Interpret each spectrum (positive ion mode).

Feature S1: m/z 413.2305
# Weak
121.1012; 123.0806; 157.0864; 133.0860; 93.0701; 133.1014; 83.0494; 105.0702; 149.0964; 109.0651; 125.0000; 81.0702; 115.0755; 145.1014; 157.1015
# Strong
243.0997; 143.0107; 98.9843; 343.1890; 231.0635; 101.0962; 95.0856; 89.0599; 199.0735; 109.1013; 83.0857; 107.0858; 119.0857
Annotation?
Likely formula C18H37O8P ([M+H]+, ion C18H38O8P+). RT = 565 s.
Fragment ions: 81.0702 = C6H9+; 83.0494 = C5H7O+; 83.0857 = C6H11+; 89.0599 = C4H9O2+; 93.0701 = C7H9+; 95.0856 = C7H11+; 98.9843 = H4O4P+; 101.0962 = C6H13O+; 105.0702 = C8H9+; 107.0858 = C8H11+; 109.0651 = C7H9O+; 109.1013 = C8H13+; 115.0755 = C6H11O2+; 119.0857 = C9H11+; 121.1012 = C9H13+; 123.0806 = C8H11O+; 125.0000 = C2H6O4P+; 133.0860 = C6H13O3+; 133.1014 = C10H13+; 143.0107 = C2H8O5P+; 145.1014 = C11H13+; 149.0964 = C10H13O+; 157.0864 = C8H13O3+; 157.1015 = C12H13+; 199.0735 = C6H16O5P+; 231.0635 = C6H16O7P+; 243.0997 = C8H20O6P+; 343.1890 = C14H32O7P+

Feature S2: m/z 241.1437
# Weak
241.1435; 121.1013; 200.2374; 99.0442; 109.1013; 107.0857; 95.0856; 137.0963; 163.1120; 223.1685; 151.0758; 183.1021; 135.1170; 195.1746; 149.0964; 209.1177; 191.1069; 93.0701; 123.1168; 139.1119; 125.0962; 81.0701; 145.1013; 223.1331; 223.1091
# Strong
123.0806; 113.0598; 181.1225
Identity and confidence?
Likely formula C13H20O4 ([M+H]+, ion C13H21O4+). A better scan would help confirm this. RT = 566 s.
Fragment ions: 81.0701 = C6H9+; 93.0701 = C7H9+; 95.0856 = C7H11+; 99.0442 = C5H7O2+; 107.0857 = C8H11+; 109.1013 = C8H13+; 113.0598 = C6H9O2+; 121.1013 = C9H13+; 123.0806 = C8H11O+; 123.1168 = C9H15+; 125.0962 = C8H13O+; 135.1170 = C10H15+; 137.0963 = C9H13O+; 139.1119 = C9H15O+; 145.1013 = C11H13+; 149.0964 = C10H13O+; 151.0758 = C9H11O2+; 163.1120 = C11H15O+; 181.1225 = C11H17O2+; 183.1021 = C10H15O3+; 191.1069 = C12H15O2+; 209.1177 = C12H17O3+; 223.1331 = C13H19O3+; 241.1435 = C13H21O4+ precursor

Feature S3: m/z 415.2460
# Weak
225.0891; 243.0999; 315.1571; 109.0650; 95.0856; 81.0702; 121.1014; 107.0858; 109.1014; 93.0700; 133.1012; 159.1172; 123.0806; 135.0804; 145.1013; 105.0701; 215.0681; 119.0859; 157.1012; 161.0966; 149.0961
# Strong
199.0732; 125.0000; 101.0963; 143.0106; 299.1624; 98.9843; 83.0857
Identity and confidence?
Likely bis(2-butoxyethyl) 2-(3-hydroxybutoxy)ethyl phosphate, CCCCOCCOP(=O)(OCCOCCCC)OCCOCCC(C)O or a close isomer (C18H39O8P, [M+H]+). RT = 566 s.
Fragment ions: 81.0702 = C6H9+; 83.0857 = C6H11+; 93.0700 = C7H9+; 95.0856 = C7H11+; 98.9843 = H4O4P+; 101.0963 = C6H13O+; 105.0701 = C8H9+; 107.0858 = C8H11+; 109.0650 = C7H9O+; 109.1014 = C8H13+; 119.0859 = C9H11+; 121.1014 = C9H13+; 123.0806 = C8H11O+; 125.0000 = C2H6O4P+; 133.1012 = C10H13+; 135.0804 = C9H11O+; 143.0106 = C2H8O5P+; 145.1013 = C11H13+; 149.0961 = C10H13O+; 157.1012 = C12H13+; 159.1172 = C12H15+; 161.0966 = C11H13O+; 199.0732 = C6H16O5P+; 215.0681 = C6H16O6P+; 225.0891 = C8H18O5P+; 243.0999 = C8H20O6P+; 299.1624 = C12H28O6P+; 315.1571 = C12H28O7P+

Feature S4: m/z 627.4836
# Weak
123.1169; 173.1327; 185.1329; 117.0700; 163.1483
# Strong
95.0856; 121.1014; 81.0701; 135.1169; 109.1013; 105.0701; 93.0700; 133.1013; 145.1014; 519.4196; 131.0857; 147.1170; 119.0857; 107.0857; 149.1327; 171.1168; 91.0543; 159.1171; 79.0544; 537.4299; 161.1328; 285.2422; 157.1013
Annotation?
Likely formula C36H66O8 ([M+H]+, ion C36H67O8+). RT = 567 s.
Fragment ions: 79.0544 = C6H7+; 81.0701 = C6H9+; 91.0543 = C7H7+; 93.0700 = C7H9+; 95.0856 = C7H11+; 105.0701 = C8H9+; 107.0857 = C8H11+; 109.1013 = C8H13+; 117.0700 = C9H9+; 119.0857 = C9H11+; 121.1014 = C9H13+; 123.1169 = C9H15+; 131.0857 = C10H11+; 133.1013 = C10H13+; 135.1169 = C10H15+; 145.1014 = C11H13+; 147.1170 = C11H15+; 149.1327 = C11H17+; 157.1013 = C12H13+; 159.1171 = C12H15+; 161.1328 = C12H17+; 163.1483 = C12H19+; 171.1168 = C13H15+; 173.1327 = C13H17+; 185.1329 = C14H17+; 285.2422 = C17H33O3+; 537.4299 = C36H57O3+

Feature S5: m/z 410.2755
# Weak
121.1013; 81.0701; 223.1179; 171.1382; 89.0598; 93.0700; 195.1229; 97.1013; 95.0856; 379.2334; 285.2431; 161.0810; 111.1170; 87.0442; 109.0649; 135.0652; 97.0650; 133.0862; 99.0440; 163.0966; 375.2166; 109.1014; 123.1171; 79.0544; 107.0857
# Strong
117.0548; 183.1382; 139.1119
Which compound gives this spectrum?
Likely formula C19H36O8 ([M+NH4]+, ion C19H40NO8+). RT = 569 s.
Fragment ions: 81.0701 = C6H9+; 89.0598 = C4H9O2+; 93.0700 = C7H9+; 95.0856 = C7H11+; 97.1013 = C7H13+; 117.0548 = C5H9O3+; 121.1013 = C9H13+; 139.1119 = C9H15O+; 161.0810 = C7H13O4+; 171.1382 = C10H19O2+; 183.1382 = C11H19O2+; 195.1229 = C8H19O5+; 223.1179 = C9H19O6+; 285.2431 = C17H33O3+; 379.2334 = C18H35O8+

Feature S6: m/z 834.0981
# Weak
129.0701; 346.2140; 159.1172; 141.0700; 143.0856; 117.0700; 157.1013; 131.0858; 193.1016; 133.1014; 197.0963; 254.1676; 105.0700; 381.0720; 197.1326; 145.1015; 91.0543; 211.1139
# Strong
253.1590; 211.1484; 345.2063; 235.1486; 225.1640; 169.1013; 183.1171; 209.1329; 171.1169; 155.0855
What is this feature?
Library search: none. No confident formula. Fragments with one fitting formula: 171.1169 C13H15+, 169.1013 C13H13+, 159.1172 C12H15+, 157.1013 C12H13+, 155.0855 C12H11+, 145.1015 C11H13+, 143.0856 C11H11+, 141.0700 C11H9+, 133.1014 C10H13+, 131.0858 C10H11+, 129.0701 C10H9+, 117.0700 C9H9+, 105.0700 C8H9+, 91.0543 C7H7+. RT = 570 s

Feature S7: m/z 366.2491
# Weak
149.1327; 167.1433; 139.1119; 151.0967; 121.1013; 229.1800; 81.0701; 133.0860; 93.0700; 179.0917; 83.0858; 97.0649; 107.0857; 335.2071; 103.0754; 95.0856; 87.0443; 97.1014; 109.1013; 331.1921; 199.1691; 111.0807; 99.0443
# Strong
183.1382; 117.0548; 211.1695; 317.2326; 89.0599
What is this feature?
Likely formula C17H32O7 ([M+NH4]+, ion C17H36NO7+). A better scan would help confirm this. RT = 571 s.
Fragment ions: 81.0701 = C6H9+; 83.0858 = C6H11+; 87.0443 = C4H7O2+; 89.0599 = C4H9O2+; 93.0700 = C7H9+; 95.0856 = C7H11+; 97.0649 = C6H9O+; 97.1014 = C7H13+; 103.0754 = C5H11O2+; 107.0857 = C8H11+; 109.1013 = C8H13+; 117.0548 = C5H9O3+; 121.1013 = C9H13+; 133.0860 = C6H13O3+; 139.1119 = C9H15O+; 149.1327 = C11H17+; 151.0967 = C6H15O4+; 167.1433 = C11H19O+; 179.0917 = C7H15O5+; 183.1382 = C11H19O2+; 229.1800 = C13H25O3+; 335.2071 = C16H31O7+

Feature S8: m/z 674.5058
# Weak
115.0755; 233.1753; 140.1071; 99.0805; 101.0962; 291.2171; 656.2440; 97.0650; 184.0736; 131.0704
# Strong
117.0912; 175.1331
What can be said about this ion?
[M+NH4]+ of C33H68O12, probably PPG (11), CC(O)COC(C)COC(C)COC(C)COC(C)COC(C)COC(C)COC(C)COC(C)COC(C)COC(C)CO. Class: Organooxygen compounds. RT = 571 s.
Fragment ions: 99.0805 = C6H11O+; 101.0962 = C6H13O+; 115.0755 = C6H11O2+; 117.0912 = C6H13O2+; 175.1331 = C9H19O3+; 233.1753 = C12H25O4+
Structure candidates for C33H68O12 [M+NH4]+, most likely first: PPG (11), CC(O)COC(C)COC(C)COC(C)COC(C)COC(C)COC(C)COC(C)COC(C)COC(C)COC(C)CO, p=0.70; something else, p=0.30

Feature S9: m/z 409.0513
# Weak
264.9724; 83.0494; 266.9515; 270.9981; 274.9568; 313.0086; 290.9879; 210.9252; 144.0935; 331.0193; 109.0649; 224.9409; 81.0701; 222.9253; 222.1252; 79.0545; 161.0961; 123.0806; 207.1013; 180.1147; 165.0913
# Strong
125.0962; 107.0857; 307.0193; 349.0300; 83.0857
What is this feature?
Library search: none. Ranked ion formulas (unconfirmed): C12H19NaO12P+, score 0.14. Losses from the precursor: C2H4O2 to 349.0300. Fragments with one fitting formula: 125.0962 C8H13O+, 107.0857 C8H11+, 83.0857 C6H11+, 83.0494 C5H7O+. RT = 572 s

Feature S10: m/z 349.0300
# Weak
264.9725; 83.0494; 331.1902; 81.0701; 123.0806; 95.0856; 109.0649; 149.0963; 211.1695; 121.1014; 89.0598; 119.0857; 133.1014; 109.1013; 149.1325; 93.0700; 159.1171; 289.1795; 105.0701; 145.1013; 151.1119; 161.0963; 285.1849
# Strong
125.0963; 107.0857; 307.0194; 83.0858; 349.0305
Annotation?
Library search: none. Ranked ion formulas (unconfirmed): C14H14BrN4O2+, score 0.26; C17H14ClO4S+, score 0.09. Losses from the precursor: C2H2O to 307.0194. Fragments with one fitting formula: 145.1013 C11H13+, 133.1014 C10H13+, 125.0963 C8H13O+, 123.0806 C8H11O+, 121.1014 C9H13+, 119.0857 C9H11+, 109.1013 C8H13+, 109.0649 C7H9O+, 107.0857 C8H11+, 105.0701 C8H9+, 95.0856 C7H11+, 93.0700 C7H9+, 89.0598 C4H9O2+, 83.0858 C6H11+, 83.0494 C5H7O+, 81.0701 C6H9+. RT = 572 s

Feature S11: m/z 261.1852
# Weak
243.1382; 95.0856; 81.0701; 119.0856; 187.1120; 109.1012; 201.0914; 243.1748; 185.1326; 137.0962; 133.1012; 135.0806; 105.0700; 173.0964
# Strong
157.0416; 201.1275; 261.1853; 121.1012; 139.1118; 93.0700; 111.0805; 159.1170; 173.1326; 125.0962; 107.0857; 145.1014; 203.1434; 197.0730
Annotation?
Composition C17H25O2+; not identified further. RT = 573 s.
Fragment ions: 81.0701 = C6H9+; 93.0700 = C7H9+; 95.0856 = C7H11+; 105.0700 = C8H9+; 107.0857 = C8H11+; 109.1012 = C8H13+; 111.0805 = C7H11O+; 119.0856 = C9H11+; 121.1012 = C9H13+; 125.0962 = C8H13O+; 133.1012 = C10H13+; 135.0806 = C9H11O+; 137.0962 = C9H13O+; 139.1118 = C9H15O+; 145.1014 = C11H13+; 159.1170 = C12H15+; 173.0964 = C12H13O+; 173.1326 = C13H17+; 185.1326 = C14H17+; 187.1120 = C13H15O+; 201.1275 = C14H17O+; 203.1434 = C14H19O+; 243.1748 = C17H23O+; 261.1853 = C17H25O2+ precursor

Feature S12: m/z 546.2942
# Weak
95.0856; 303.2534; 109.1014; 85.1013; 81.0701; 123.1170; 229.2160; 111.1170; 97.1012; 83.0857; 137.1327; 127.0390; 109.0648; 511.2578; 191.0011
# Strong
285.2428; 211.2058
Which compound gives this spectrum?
A weak lead: SQMG 14:0, C23H44O11S, [M+NH4]+. RT = 574 s.
Fragment ions: 81.0701 = C6H9+; 83.0857 = C6H11+; 85.1013 = C6H13+; 95.0856 = C7H11+; 97.1012 = C7H13+; 109.1014 = C8H13+; 111.1170 = C8H15+; 123.1170 = C9H15+; 211.2058 = C14H27O+; 229.2160 = C14H29O2+; 285.2428 = C17H33O3+; 303.2534 = C17H35O4+

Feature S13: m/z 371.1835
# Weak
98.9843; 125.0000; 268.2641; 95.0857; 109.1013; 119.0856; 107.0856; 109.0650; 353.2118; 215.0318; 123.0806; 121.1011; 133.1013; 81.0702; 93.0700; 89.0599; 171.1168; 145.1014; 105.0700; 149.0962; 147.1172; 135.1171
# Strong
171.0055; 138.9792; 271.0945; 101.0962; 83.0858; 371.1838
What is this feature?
Likely formula C15H31O8P ([M+H]+, ion C15H32O8P+). RT = 575 s.
Fragment ions: 81.0702 = C6H9+; 83.0858 = C6H11+; 89.0599 = C4H9O2+; 93.0700 = C7H9+; 95.0857 = C7H11+; 98.9843 = H4O4P+; 101.0962 = C6H13O+; 105.0700 = C8H9+; 107.0856 = C8H11+; 109.0650 = C7H9O+; 109.1013 = C8H13+; 119.0856 = C9H11+; 121.1011 = C9H13+; 123.0806 = C8H11O+; 125.0000 = C2H6O4P+; 133.1013 = C10H13+; 135.1171 = C10H15+; 138.9792 = C2H4O5P+; 145.1014 = C11H13+; 147.1172 = C11H15+; 149.0962 = C10H13O+; 171.0055 = C3H8O6P+; 171.1168 = C13H15+; 215.0318 = C5H12O7P+; 271.0945 = C9H20O7P+; 371.1838 = C15H32O8P+ precursor
Structure candidates for C15H31O8P [M+H]+, most likely first: CCCCOCCOP(=O)(OCCOCCCC)OCC(=O)OC (in silico), p=0.13; something else, p=0.87

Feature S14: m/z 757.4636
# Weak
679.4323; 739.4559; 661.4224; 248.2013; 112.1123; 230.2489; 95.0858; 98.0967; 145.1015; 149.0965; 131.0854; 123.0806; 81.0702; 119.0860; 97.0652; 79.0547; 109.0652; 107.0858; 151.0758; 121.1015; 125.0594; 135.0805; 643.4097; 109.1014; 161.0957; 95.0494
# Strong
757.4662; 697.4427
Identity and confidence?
Likely formula C42H64N2O10 ([M+H]+, ion C42H65N2O10+). RT = 577 s.
Fragment ions: 79.0547 = C6H7+; 81.0702 = C6H9+; 95.0858 = C7H11+; 97.0652 = C6H9O+; 98.0967 = C6H12N+; 109.0652 = C7H9O+; 112.1123 = C7H14N+; 119.0860 = C9H11+; 123.0806 = C8H11O+; 131.0854 = C10H11+; 145.1015 = C11H13+; 149.0965 = C10H13O+; 230.2489 = C14H32NO+; 248.2013 = C16H26NO+; 661.4224 = C40H57N2O6+; 679.4323 = C40H59N2O7+; 697.4427 = C40H61N2O8+; 739.4559 = C42H63N2O9+; 757.4662 = C42H65N2O10+ precursor

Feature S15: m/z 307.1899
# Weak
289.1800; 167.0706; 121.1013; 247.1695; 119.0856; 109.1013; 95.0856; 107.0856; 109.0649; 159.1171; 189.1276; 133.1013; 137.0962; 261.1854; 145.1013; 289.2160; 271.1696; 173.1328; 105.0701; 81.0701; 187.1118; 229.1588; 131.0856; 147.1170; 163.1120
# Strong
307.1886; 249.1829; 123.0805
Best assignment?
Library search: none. No confident formula. Losses from the precursor: H2O to 289.1800, 2 H2O to 271.1696, CH2O2 to 261.1854, C2H4O2 to 247.1695. Fragments with one fitting formula: 173.1328 C13H17+, 167.0706 C9H11O3+, 163.1120 C11H15O+, 159.1171 C12H15+, 147.1170 C11H15+, 145.1013 C11H13+, 137.0962 C9H13O+, 133.1013 C10H13+, 131.0856 C10H11+, 123.0805 C8H11O+, 121.1013 C9H13+, 119.0856 C9H11+, 109.1013 C8H13+, 109.0649 C7H9O+, 107.0856 C8H11+, 105.0701 C8H9+, 95.0856 C7H11+, 81.0701 C6H9+. RT = 578 s

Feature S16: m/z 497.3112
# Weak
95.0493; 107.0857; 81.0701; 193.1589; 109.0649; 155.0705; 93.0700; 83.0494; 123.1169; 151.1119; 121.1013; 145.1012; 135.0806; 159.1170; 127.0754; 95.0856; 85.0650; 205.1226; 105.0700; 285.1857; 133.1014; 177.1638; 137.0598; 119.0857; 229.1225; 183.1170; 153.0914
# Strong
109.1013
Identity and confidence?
Likely formula C27H44O8 ([M+H]+, ion C27H45O8+). RT = 579 s.
Fragment ions: 81.0701 = C6H9+; 83.0494 = C5H7O+; 85.0650 = C5H9O+; 93.0700 = C7H9+; 95.0493 = C6H7O+; 95.0856 = C7H11+; 105.0700 = C8H9+; 107.0857 = C8H11+; 109.0649 = C7H9O+; 109.1013 = C8H13+; 119.0857 = C9H11+; 121.1013 = C9H13+; 123.1169 = C9H15+; 127.0754 = C7H11O2+; 133.1014 = C10H13+; 135.0806 = C9H11O+; 137.0598 = C8H9O2+; 145.1012 = C11H13+; 151.1119 = C10H15O+; 153.0914 = C9H13O2+; 155.0705 = C8H11O3+; 159.1170 = C12H15+; 177.1638 = C13H21+; 183.1170 = C14H15+; 193.1589 = C13H21O+; 205.1226 = C13H17O2+; 229.1225 = C15H17O2+

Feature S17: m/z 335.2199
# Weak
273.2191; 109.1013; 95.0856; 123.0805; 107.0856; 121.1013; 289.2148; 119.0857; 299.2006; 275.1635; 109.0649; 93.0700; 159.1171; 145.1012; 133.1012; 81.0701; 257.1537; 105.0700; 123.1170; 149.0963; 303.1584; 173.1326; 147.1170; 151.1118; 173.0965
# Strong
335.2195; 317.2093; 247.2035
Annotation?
Likely formula C18H32O4 ([M+Na]+, ion C18H32NaO4+). RT = 579 s.
Fragment ions: 81.0701 = C6H9+; 93.0700 = C7H9+; 95.0856 = C7H11+; 105.0700 = C8H9+; 107.0856 = C8H11+; 109.0649 = C7H9O+; 109.1013 = C8H13+; 119.0857 = C9H11+; 121.1013 = C9H13+; 123.0805 = C8H11O+; 123.1170 = C9H15+; 133.1012 = C10H13+; 145.1012 = C11H13+; 147.1170 = C11H15+; 149.0963 = C10H13O+; 151.1118 = C10H15O+; 159.1171 = C12H15+; 173.0965 = C12H13O+; 173.1326 = C13H17+; 247.2035 = C15H28NaO+; 273.2191 = C17H30NaO+; 289.2148 = C17H30NaO2+; 317.2093 = C18H30NaO3+; 335.2195 = C18H32NaO4+ precursor

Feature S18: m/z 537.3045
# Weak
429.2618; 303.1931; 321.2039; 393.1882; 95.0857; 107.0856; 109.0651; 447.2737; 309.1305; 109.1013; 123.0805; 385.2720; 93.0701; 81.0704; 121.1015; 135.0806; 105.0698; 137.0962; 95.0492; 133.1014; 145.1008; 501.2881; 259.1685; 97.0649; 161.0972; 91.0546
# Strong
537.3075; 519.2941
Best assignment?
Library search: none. Ranked ion formulas (unconfirmed): C27H46NaO9+, score 0.68. The first would be C27H46O9 as [M+Na]+. Assuming C27H46NaO9+: main product ions: 519.2941 C27H44NaO8+, 447.2737 C26H39O6+, 429.2618 C24H38NaO5+, 393.1882 C19H30NaO7+, 385.2720 C23H38NaO3+, 321.2039 C17H30NaO4+, 309.1305 C14H22NaO6+, 303.1931 C17H28NaO3+, 161.0972 C11H13O+, 145.1008 C11H13+, 137.0962 C9H13O+, 135.0806 C9H11O+, 133.1014 C10H13+, 123.0805 C8H11O+, 121.1015 C9H13+, 109.1013 C8H13+, 109.0651 C7H9O+, 107.0856 C8H11+, 105.0698 C8H9+, 97.0649 C6H9O+, 95.0857 C7H11+, 95.0492 C6H7O+, 93.0701 C7H9+, 81.0704 C6H9+. Losses from the precursor: H2O to 519.2941. RT = 579 s

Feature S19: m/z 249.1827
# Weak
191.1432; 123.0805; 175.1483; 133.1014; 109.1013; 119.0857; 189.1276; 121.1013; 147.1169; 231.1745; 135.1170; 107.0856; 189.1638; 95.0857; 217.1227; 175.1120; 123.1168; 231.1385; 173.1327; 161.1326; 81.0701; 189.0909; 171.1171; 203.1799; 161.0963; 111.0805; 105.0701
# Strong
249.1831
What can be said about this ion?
Best ion formula, uncertain: C14H26NaO2+. A better scan would help confirm this. RT = 580 s.
Fragment ions: 81.0701 = C6H9+; 95.0857 = C7H11+; 105.0701 = C8H9+; 107.0856 = C8H11+; 109.1013 = C8H13+; 111.0805 = C7H11O+; 119.0857 = C9H11+; 121.1013 = C9H13+; 123.0805 = C8H11O+; 123.1168 = C9H15+; 133.1014 = C10H13+; 135.1170 = C10H15+; 147.1169 = C11H15+; 161.1326 = C12H17+; 175.1483 = C13H19+; 189.1638 = C14H21+; 249.1831 = C14H26NaO2+ precursor

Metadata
Source given for the study: environmental samples
Mass spectrometer: Q Exactive
Material: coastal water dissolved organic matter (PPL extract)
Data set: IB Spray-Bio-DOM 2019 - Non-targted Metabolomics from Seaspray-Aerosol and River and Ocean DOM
